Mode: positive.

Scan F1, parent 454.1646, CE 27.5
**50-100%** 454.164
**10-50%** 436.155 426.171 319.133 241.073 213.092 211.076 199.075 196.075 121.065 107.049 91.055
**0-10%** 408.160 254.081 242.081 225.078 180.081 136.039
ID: Tentative composition C28H24NO5+. (p = 0.83).
Peak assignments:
- 91.055: C7H7+
- 107.049: C7H7O+
- 121.065: C8H9O+
- 136.039: C7H6NO2+
- 180.081: C13H10N+
- 196.075: C13H10NO+
- 199.075: C13H11O2+
- 211.076: C14H11O2+
- 213.092: C14H13O2+
- 225.078: C14H11NO2+•
- 241.073: C14H11NO3+•
- 254.081: C15H12NO3+
- 408.160: C27H22NO3+ (loss of CH2O2)
- 426.171: C27H24NO4+ (loss of CO)
- 436.155: C28H22NO4+ (loss of H2O)
- 454.164: C28H24NO5+ precursor

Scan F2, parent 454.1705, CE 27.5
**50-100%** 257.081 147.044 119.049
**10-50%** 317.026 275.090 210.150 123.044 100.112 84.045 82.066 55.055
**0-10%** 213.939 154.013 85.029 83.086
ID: Composition C21H28NO10+; not identified further. (p = 0.98).
Peak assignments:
- 55.055: C4H7+
- 83.086: C6H11+
- 85.029: C4H5O2+
- 119.049: C8H7O+
- 123.044: C7H7O2+
- 147.044: C9H7O2+
- 154.013: C6H4NO4+
- 210.150: C12H20NO2+

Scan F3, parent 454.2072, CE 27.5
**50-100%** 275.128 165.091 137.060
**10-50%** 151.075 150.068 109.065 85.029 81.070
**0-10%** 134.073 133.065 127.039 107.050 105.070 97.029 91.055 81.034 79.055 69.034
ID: Fragments with one fitting formula: 109.065 C7H9O+, 105.070 C8H9+, 97.029 C5H5O2+, 91.055 C7H7+, 85.029 C4H5O2+, 81.070 C6H9+, 69.034 C4H5O+. No confident formula. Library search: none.

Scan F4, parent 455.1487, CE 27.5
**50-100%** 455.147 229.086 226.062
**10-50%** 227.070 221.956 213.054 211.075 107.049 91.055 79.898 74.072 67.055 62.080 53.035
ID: Fragments with one fitting formula: 107.049 C7H7O+, 91.055 C7H7+, 74.072 C2H8N3+, 67.055 C5H7+. No confident formula. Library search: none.

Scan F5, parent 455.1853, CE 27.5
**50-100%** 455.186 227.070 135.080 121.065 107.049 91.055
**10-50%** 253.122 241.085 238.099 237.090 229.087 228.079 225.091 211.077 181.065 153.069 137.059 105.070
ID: Fragments with one fitting formula: 135.080 C9H11O+, 121.065 C8H9O+, 107.049 C7H7O+, 105.070 C8H9+, 91.055 C7H7+. No confident formula. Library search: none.

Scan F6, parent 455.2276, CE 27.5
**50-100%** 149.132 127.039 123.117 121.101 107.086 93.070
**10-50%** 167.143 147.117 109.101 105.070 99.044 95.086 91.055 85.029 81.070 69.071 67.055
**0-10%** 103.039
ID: Tentative composition C23H35O9+. (p = 0.57).
Peak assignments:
- 67.055: C5H7+
- 69.071: C5H9+
- 81.070: C6H9+
- 85.029: C4H5O2+
- 91.055: C7H7+
- 93.070: C7H9+
- 95.086: C7H11+
- 99.044: C5H7O2+
- 103.039: C4H7O3+
- 105.070: C8H9+
- 107.086: C8H11+
- 109.101: C8H13+
- 121.101: C9H13+
- 123.117: C9H15+
- 127.039: C6H7O3+
- 147.117: C11H15+
- 149.132: C11H17+
- 167.143: C11H19O+

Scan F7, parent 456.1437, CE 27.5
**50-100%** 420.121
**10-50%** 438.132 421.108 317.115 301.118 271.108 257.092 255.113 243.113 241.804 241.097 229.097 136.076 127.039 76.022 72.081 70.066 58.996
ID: Mass differences fit H2O + NH3 to 421.108. Fragments with one fitting formula: 136.076 C8H10NO+, 72.081 C4H10N+, 70.066 C4H8N+. No confident formula. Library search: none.

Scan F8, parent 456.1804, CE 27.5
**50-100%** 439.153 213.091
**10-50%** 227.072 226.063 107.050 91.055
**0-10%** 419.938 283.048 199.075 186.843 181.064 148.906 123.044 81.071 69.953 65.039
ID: Tentative composition C28H26NO5+. (p = 0.83).
Peak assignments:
- 65.039: C5H5+
- 81.071: C6H9+
- 91.055: C7H7+
- 107.050: C7H7O+
- 123.044: C7H7O2+
- 181.064: C13H9O+
- 199.075: C13H11O2+
- 213.091: C14H13O2+
- 226.063: C14H10O3+•
- 227.072: C14H11O3+

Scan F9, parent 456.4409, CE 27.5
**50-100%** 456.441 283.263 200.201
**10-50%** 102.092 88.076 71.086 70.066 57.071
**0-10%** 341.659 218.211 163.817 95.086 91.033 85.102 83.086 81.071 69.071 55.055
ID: Tentative composition C28H58NO3+. (p = 0.89).
Peak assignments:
- 55.055: C4H7+
- 57.071: C4H9+
- 69.071: C5H9+
- 71.086: C5H11+
- 81.071: C6H9+
- 83.086: C6H11+
- 85.102: C6H13+
- 95.086: C7H11+
- 200.201: C12H26NO+
- 218.211: C12H28NO2+
- 456.441: C28H58NO3+ precursor

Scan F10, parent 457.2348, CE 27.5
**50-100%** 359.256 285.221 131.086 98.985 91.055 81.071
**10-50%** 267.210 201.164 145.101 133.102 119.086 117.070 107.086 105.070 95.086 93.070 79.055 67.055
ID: A weak lead: LPA 20:5, C23H37O7P, [M+H]+. (p = 0.51).
Peak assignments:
- 67.055: C5H7+
- 79.055: C6H7+
- 81.071: C6H9+
- 91.055: C7H7+
- 93.070: C7H9+
- 95.086: C7H11+
- 98.985: H4O4P+
- 105.070: C8H9+
- 107.086: C8H11+
- 117.070: C9H9+
- 119.086: C9H11+
- 131.086: C10H11+
- 133.102: C10H13+
- 145.101: C11H13+
- 201.164: C15H21+
- 267.210: C13H32O3P+

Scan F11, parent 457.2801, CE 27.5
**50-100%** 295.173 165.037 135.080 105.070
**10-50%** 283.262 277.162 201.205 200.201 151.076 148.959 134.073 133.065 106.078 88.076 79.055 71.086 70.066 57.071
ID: Fragments with one fitting formula: 135.080 C9H11O+, 133.065 C9H9O+, 105.070 C8H9+, 88.076 C4H10NO+, 79.055 C6H7+, 71.086 C5H11+, 70.066 C4H8N+, 57.071 C4H9+. No confident formula. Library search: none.

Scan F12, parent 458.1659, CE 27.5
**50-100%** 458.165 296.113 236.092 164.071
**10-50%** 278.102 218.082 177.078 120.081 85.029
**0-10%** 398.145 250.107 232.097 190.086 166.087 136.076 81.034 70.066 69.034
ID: Likely formula C20H27NO11 ([M+H]+, ion C20H28NO11+). (p = 0.71).
Peak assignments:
- 69.034: C4H5O+
- 70.066: C4H8N+
- 85.029: C4H5O2+
- 120.081: C8H10N+
- 136.076: C8H10NO+
- 164.071: C9H10NO2+
- 166.087: C9H12NO2+
- 177.078: C10H11NO2+•
- 190.086: C11H12NO2+
- 218.082: C12H12NO3+
- 232.097: C13H14NO3+
- 236.092: C12H14NO4+
- 296.113: C14H18NO6+
- 398.145: C18H24NO9+ (loss of C2H4O2)
- 458.165: C20H28NO11+ precursor

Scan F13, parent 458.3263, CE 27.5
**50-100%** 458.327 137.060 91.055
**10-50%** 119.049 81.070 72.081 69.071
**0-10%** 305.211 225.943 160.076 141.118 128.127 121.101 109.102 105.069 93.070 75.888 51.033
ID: Likely formula C28H43NO4 ([M+H]+, ion C28H44NO4+). (p = 0.81).
Peak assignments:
- 69.071: C5H9+
- 72.081: C4H10N+
- 81.070: C6H9+
- 91.055: C7H7+
- 93.070: C7H9+
- 105.069: C8H9+
- 109.102: C8H13+
- 119.049: C8H7O+
- 121.101: C9H13+
- 137.060: C8H9O2+
- 160.076: C10H10NO+
- 458.327: C28H44NO4+ precursor

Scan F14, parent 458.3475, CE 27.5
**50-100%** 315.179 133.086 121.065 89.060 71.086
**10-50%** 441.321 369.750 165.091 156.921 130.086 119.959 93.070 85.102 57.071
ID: Composition C25H48NO6+; not identified further. Class: Benzene and substituted derivatives. (p = 1.00).
Peak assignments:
- 57.071: C4H9+
- 71.086: C5H11+
- 85.102: C6H13+
- 93.070: C7H9+
- 121.065: C8H9O+
- 165.091: C10H13O2+
- 441.321: C25H45O6+ (loss of NH3)

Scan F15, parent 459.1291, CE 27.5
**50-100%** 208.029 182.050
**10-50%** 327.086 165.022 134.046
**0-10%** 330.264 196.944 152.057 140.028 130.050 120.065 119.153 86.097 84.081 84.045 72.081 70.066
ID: [M+H]+ of C16H22N6O8S, probably CSc1nc(NC(=O)NC(C(=O)O)C(C)O)c2ncn(C3OC(CO)C(O)C3O)c2n1. (p = 0.73).
Peak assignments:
- 70.066: C4H8N+
- 86.097: C5H12N+
- 134.046: C5H4N5+
- 327.086: C10H19N2O8S+
Candidates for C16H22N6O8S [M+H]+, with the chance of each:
- CSc1nc(NC(=O)NC(C(=O)O)C(C)O)c2ncn(C3OC(CO)C(O)C3O)c2n1: 73%
- none of these: 27%

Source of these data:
Species named by the depositors: Marchantia polymorpha
Mass spectrometer: Q Exactive
Data set: Reference metabolome of Marchantia polymorpha, several tissues, redundant spectra removed
